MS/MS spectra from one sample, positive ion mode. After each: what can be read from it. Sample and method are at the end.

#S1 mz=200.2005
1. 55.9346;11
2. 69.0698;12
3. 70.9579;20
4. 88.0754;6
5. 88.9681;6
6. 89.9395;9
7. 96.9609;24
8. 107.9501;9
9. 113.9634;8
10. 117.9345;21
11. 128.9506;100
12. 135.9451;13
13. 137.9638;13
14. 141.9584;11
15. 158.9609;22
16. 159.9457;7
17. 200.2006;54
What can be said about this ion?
Ion formula probably C12H26NO+. The call may need more than this one scan. Much of the strong signal is not assigned to this ion. Retention time: 7.4 min.

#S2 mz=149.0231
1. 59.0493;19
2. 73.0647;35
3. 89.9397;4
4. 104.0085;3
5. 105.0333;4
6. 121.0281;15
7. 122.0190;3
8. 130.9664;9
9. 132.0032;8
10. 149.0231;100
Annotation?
Ion formula probably C8H5O3+. May be an in-source fragment. Retention time: 7.4 min.

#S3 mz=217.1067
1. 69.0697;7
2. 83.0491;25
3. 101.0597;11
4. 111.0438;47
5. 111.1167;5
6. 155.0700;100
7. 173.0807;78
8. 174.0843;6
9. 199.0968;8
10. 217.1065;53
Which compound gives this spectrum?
Tentatively Lactone G (AA-DEG), O=C1CCCCC(=O)OCCOCCO1 (C10H16O5, [M+H]+). (p = 0.62). Retention time: 7.5 min.
Fragment ions: m/z 69.0697 C5H9+ loss of C5H8O5 | m/z 83.0491 C5H7O+ loss of C5H10O4 | m/z 101.0597 C5H9O2+ loss of C5H8O3 | m/z 111.0438 C6H7O2+ loss of C4H10O3 | m/z 111.1167 C8H15+ loss of C2H2O5 | m/z 155.0700 C8H11O3+ loss of C2H6O2 | m/z 173.0807 C8H13O4+ loss of C2H4O | m/z 199.0968 C10H15O4+ loss of H2O | m/z 217.1065 C10H17O5+ (precursor)
Possible structures for C10H16O5 [M+H]+ (probability): Lactone G (AA-DEG), O=C1CCCCC(=O)OCCOCCO1 62% | none of these 38%

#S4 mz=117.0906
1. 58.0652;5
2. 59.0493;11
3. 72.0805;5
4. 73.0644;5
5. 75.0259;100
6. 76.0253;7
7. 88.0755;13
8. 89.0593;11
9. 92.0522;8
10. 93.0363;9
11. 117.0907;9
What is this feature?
Ion formula C6H13O2+; adduct and structure open. This scan alone may not settle the call. Much of the strong signal is not assigned to this ion. Retention time: 7.5 min.

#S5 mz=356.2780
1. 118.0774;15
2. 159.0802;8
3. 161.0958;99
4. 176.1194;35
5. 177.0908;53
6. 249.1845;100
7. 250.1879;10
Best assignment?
Ion formula probably C20H38NO4+. (p = 0.78). Retention time: 7.5 min.
Fragment ions: m/z 118.0774 C9H10+• | m/z 159.0802 C11H11O+ loss of C9H27NO3 | m/z 161.0958 C11H13O+ loss of C9H25NO3 | m/z 176.1194 C12H16O+• | m/z 177.0908 C11H13O2+ loss of C9H25NO2

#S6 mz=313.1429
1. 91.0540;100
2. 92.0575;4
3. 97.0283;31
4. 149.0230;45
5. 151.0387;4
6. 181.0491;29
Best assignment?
Likely Benzyl butyl phthalate, CCCCOC(=O)c1ccccc1C(=O)OCc1ccccc1 or a close isomer (C19H20O4, [M+H]+). Likely class: Benzene and substituted derivatives. (p = 0.87). Retention time: 7.5 min.
Fragment ions: m/z 91.0540 C7H7+ | m/z 97.0283 C5H5O2+ | m/z 149.0230 C8H5O3+ loss of C11H16O | m/z 151.0387 C8H7O3+ loss of C11H14O | m/z 181.0491 C9H9O4+ loss of C10H12
Possible structures for C19H20O4 [M+H]+ (probability): Benzyl butyl phthalate, CCCCOC(=O)c1ccccc1C(=O)OCc1ccccc1 38% | 1-O-benzyl 2-O-(2-methylpropyl) benzene-1,2-dicarboxylate, CC(C)COC(=O)c1ccccc1C(=O)OCc1ccccc1 4% | none of these 58%

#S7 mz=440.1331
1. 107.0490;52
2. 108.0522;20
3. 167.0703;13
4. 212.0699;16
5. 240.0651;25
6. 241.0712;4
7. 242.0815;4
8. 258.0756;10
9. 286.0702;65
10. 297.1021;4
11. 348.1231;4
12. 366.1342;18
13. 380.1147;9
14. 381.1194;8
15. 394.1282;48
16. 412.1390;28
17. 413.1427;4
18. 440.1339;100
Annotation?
Losses from the precursor: CO to 412.1390, CH2O2 to 394.1282, C2H2O3 to 366.1342. Ranked ion formulas (unconfirmed): C15H26N3O10S+ (score 0.71, explains 95%). If right, neutral C15H25N3O10S, [M+H]+. If C15H26N3O10S+: main product ions: 412.1390 C14H26N3O9S+, 394.1282 C14H24N3O8S+, 348.1231 C13H22N3O6S+, 286.0702 C7H16N3O7S+, 167.0703 C9H11O3+, 107.0490 C7H7O+. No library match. Retention time: 7.5 min.

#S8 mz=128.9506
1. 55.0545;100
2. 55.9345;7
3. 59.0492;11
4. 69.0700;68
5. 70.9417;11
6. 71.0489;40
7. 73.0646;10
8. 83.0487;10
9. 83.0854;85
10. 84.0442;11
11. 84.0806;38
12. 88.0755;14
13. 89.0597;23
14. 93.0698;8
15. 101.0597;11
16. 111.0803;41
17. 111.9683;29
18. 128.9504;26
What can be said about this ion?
Formula: undetermined. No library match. Retention time: 7.5 min.

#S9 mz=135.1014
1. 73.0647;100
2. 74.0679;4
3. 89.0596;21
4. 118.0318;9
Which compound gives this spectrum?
Likely 2-(2-Ethoxyethoxy)ethanol, CCOCCOCCO (C6H14O3, [M+H]+). Likely class: Organooxygen compounds. (p = 0.80). Retention time: 7.6 min.
Fragment ions: m/z 73.0647 C4H9O+ from *CCOCC | m/z 89.0596 C4H9O2+ loss of C2H6O
Possible structures for C6H14O3 [M+H]+ (probability): 2-(2-Ethoxyethoxy)ethanol, CCOCCOCCO 80% | none of these 20%

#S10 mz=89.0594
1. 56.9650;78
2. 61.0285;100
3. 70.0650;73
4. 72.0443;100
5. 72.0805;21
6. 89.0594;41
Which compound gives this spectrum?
Losses from the precursor: C2H4 to 61.0285. Low-mass fragments fit 61.0285 C2H5O2+. Formula: undetermined. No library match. Retention time: 7.6 min.

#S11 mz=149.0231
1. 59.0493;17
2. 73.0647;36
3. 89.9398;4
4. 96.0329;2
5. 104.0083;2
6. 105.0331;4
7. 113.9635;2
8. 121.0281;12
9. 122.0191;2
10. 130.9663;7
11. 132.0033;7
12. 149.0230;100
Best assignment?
Ion formula probably C8H5O3+. May be an in-source fragment. Retention time: 7.6 min.

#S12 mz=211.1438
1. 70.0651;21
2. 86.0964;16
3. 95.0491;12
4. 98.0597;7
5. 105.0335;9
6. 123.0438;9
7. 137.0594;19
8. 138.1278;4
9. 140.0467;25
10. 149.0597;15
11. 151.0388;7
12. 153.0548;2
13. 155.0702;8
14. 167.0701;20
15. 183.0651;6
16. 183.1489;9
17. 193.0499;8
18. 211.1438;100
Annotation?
Ion formula C11H19N2O2+; adduct and structure open. Likely class: Carboxylic acids and derivatives. (p = 0.98). Retention time: 7.6 min.
Fragment ions: m/z 70.0651 C4H8N+ loss of C7H11NO2 | m/z 86.0964 C5H12N+ loss of C6H7NO2 | m/z 95.0491 C6H7O+ loss of C5H12N2O | m/z 98.0597 C5H8NO+ loss of C6H11NO | m/z 105.0335 C7H5O+ loss of C4H14N2O | m/z 123.0438 C7H7O2+ loss of C4H12N2 | m/z 137.0594 C8H9O2+ loss of C3H10N2 | m/z 138.1278 C9H16N+ loss of C2H3NO2 | m/z 183.1489 C10H19N2O+ loss of CO | m/z 211.1438 C11H19N2O2+ (precursor)
Possible structures for C11H18N2O2 [M+H]+ (probability): Cyclo(proline-leucine), CC(C)CC1NC(=O)C2CCCN2C1=O 21% | none of these 79%

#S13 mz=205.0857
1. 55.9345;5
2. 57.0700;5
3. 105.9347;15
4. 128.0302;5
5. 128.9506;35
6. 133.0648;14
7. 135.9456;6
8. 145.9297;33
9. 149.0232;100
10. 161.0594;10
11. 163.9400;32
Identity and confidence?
Ion formula probably C12H13O3+. (p = 0.77). Retention time: 7.6 min.
Fragment ions: m/z 57.0700 C4H9+ loss of C8H4O3 | m/z 133.0648 C9H9O+ loss of C3H4O2 | m/z 149.0232 C8H5O3+ loss of C4H8 | m/z 161.0594 C10H9O2+ loss of C2H4O
Possible structures for C12H14O4 [M+H-H2O]+ (probability): Monobutyl phthalate, CCCCOC(=O)c1ccccc1C(=O)O 15% | none of these 85%

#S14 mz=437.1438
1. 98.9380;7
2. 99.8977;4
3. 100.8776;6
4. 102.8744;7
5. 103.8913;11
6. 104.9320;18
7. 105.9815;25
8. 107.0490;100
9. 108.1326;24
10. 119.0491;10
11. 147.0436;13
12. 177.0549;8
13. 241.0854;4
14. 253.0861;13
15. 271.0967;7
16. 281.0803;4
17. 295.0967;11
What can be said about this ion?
Likely formula C21H24O10 ([M+H]+, ion C21H25O10+). (p = 0.82). Retention time: 7.7 min.
Fragment ions: m/z 107.0490 C7H7O+ | m/z 119.0491 C8H7O+ | m/z 147.0436 C9H7O2+ | m/z 177.0549 C10H9O3+ | m/z 241.0854 C15H13O3+ loss of C6H12O7 | m/z 253.0861 C16H13O3+ loss of C5H12O7 | m/z 271.0967 C16H15O4+ loss of C5H10O6 | m/z 295.0967 C18H15O4+ loss of C3H10O6
Possible structures for C21H24O10 [M+H]+ (probability): Phloridzin, O=C(CCc1ccc(O)cc1)c1c(O)cc(O)cc1OC1OC(CO)C(O)C(O)C1O 25% | Coatlin A, O=C(c1ccc(O)c(C2OC(CO)C(O)C(O)C2O)c1O)C(O)Cc1ccc(O)cc1 3% | none of these 72%

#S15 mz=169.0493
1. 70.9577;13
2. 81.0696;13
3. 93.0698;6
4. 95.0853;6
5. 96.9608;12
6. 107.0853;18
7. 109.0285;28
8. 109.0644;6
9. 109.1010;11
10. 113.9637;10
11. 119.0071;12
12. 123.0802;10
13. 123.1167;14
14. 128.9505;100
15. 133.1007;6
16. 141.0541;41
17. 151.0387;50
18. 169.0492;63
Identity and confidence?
Likely formula C8H8O4 ([M+H]+, ion C8H9O4+). Retention time: 7.7 min.

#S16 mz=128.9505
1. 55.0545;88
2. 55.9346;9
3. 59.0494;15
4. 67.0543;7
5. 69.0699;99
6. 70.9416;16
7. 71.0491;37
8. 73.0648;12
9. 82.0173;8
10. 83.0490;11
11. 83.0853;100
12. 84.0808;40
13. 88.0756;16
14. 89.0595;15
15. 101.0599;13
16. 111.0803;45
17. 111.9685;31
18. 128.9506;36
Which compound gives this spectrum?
Formula: undetermined. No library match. Retention time: 7.7 min.

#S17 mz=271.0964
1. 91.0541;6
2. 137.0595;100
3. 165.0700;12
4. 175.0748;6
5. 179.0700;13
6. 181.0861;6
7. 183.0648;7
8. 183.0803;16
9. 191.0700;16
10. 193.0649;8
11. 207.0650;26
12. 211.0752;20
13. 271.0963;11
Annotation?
Ion formula probably C16H15O4+. This scan alone may not settle the call. (p = 0.88). Retention time: 7.7 min.
Fragment ions: m/z 91.0541 C7H7+ loss of C9H8O4 | m/z 137.0595 C8H9O2+ loss of C8H6O2 | m/z 165.0700 C13H9+ loss of C3H6O4 | m/z 175.0748 C11H11O2+ loss of C5H4O2 | m/z 179.0700 C10H11O3+ loss of C6H4O | m/z 183.0648 C9H11O4+ loss of C7H4 | m/z 183.0803 C13H11O+ loss of C3H4O3 | m/z 191.0700 C11H11O3+ loss of C5H4O | m/z 193.0649 C14H9O+ loss of C2H6O3 | m/z 207.0650 C11H11O4+ loss of C5H4 | m/z 211.0752 C14H11O2+ loss of C2H4O2 | m/z 271.0963 C16H15O4+ (precursor)

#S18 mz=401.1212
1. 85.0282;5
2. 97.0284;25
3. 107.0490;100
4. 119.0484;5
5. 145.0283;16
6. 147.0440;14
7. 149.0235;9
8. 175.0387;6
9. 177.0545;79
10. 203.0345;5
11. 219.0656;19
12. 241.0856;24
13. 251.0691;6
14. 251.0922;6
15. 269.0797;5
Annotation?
Ion formula probably C21H21O8+. (p = 0.64). Retention time: 7.8 min.
Fragment ions: m/z 85.0282 C4H5O2+ | m/z 97.0284 C5H5O2+ | m/z 107.0490 C7H7O+ | m/z 119.0484 C8H7O+ | m/z 145.0283 C9H5O2+ | m/z 147.0440 C9H7O2+ | m/z 149.0235 C8H5O3+ | m/z 175.0387 C10H7O3+ | m/z 177.0545 C10H9O3+ | m/z 203.0345 C11H7O4+ loss of C10H14O4 | m/z 219.0656 C12H11O4+ loss of C9H10O4 | m/z 241.0856 C15H13O3+ loss of C6H8O5 | m/z 251.0691 C16H11O3+ loss of C5H10O5 | m/z 251.0922 C13H15O5+ loss of C8H6O3 | m/z 269.0797 C16H13O4+ loss of C5H8O4

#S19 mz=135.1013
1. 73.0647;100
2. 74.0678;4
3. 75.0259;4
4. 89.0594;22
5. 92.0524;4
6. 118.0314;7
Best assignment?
Likely 2-(2-Ethoxyethoxy)ethanol, CCOCCOCCO (C6H14O3, [M+H]+). Likely class: Organooxygen compounds. (p = 0.80). Retention time: 7.8 min.
Fragment ions: m/z 73.0647 C4H9O+ from *CCOCC | m/z 89.0594 C4H9O2+ loss of C2H6O
Possible structures for C6H14O3 [M+H]+ (probability): 2-(2-Ethoxyethoxy)ethanol, CCOCCOCCO 80% | none of these 20%

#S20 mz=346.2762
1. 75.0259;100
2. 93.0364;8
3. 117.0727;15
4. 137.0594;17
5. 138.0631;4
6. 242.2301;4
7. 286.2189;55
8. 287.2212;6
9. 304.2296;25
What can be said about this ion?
Losses from the precursor: C3H6 to 304.2296. Ranked ion formulas (unconfirmed): C19H40NO2S+ (score 0.15, explains 76%). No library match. Retention time: 7.8 min.

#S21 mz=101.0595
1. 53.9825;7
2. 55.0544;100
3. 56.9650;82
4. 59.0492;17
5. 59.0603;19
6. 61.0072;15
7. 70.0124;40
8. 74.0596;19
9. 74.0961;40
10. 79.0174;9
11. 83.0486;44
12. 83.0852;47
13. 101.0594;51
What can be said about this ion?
Ion formula C5H9O2+; adduct and structure open. May be an in-source fragment. Retention time: 7.8 min.

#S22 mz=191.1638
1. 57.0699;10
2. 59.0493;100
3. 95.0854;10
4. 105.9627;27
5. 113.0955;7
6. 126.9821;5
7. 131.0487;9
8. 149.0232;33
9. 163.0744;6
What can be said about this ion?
Likely formula C10H22O3 ([M+H]+, ion C10H23O3+). Likely class: Organooxygen compounds. (p = 0.89). Retention time: 7.8 min.
Fragment ions: m/z 57.0699 C4H9+ loss of C6H14O3 | m/z 59.0493 C3H7O+ loss of C7H16O2 | m/z 95.0854 C7H11+ loss of C3H12O3 | m/z 113.0955 C7H13O+ loss of C3H10O2
Possible structures for C10H22O3 [M+H]+ (probability): 1-(1-butoxypropan-2-yloxy)propan-2-ol, CCCCOCC(C)OCC(C)O 20% | 2-(2-butoxypropoxy)propan-1-ol, CCCCOC(C)COC(C)CO 4% | none of these 76%

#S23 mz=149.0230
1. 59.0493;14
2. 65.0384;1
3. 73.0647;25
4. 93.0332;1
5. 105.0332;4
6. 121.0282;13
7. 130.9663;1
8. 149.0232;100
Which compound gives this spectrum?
Ion formula probably C8H5O3+. May be an in-source fragment. Retention time: 7.8 min.

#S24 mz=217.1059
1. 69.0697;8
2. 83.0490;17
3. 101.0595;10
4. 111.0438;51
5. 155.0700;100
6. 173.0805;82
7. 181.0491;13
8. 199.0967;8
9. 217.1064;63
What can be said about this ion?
Tentatively Lactone G (AA-DEG), O=C1CCCCC(=O)OCCOCCO1 (C10H16O5, [M+H]+). (p = 0.61). Retention time: 7.8 min.
Fragment ions: m/z 69.0697 C5H9+ loss of C5H8O5 | m/z 83.0490 C5H7O+ loss of C5H10O4 | m/z 101.0595 C5H9O2+ loss of C5H8O3 | m/z 111.0438 C6H7O2+ loss of C4H10O3 | m/z 155.0700 C8H11O3+ loss of C2H6O2 | m/z 173.0805 C8H13O4+ loss of C2H4O | m/z 199.0967 C10H15O4+ loss of H2O | m/z 217.1064 C10H17O5+ (precursor)
Possible structures for C10H16O5 [M+H]+ (probability): Lactone G (AA-DEG), O=C1CCCCC(=O)OCCOCCO1 61% | none of these 39%

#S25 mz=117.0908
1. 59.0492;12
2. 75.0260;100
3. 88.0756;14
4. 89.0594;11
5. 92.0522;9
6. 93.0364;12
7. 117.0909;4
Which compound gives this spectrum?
Ion formula C6H13O2+; adduct and structure open. This scan alone may not settle the call. Much of the strong signal is not assigned to this ion. Retention time: 7.8 min.

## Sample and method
The study covers: Aspergillaceae sp., Meruliaceae sp.
Mass spectrometer: Q Exactive Plus
Study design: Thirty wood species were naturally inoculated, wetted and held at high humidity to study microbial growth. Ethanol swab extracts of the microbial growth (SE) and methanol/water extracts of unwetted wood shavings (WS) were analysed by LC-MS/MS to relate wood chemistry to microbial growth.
Material: unwetted wood shavings
Extract: 50/50 methanol/water
Dataset: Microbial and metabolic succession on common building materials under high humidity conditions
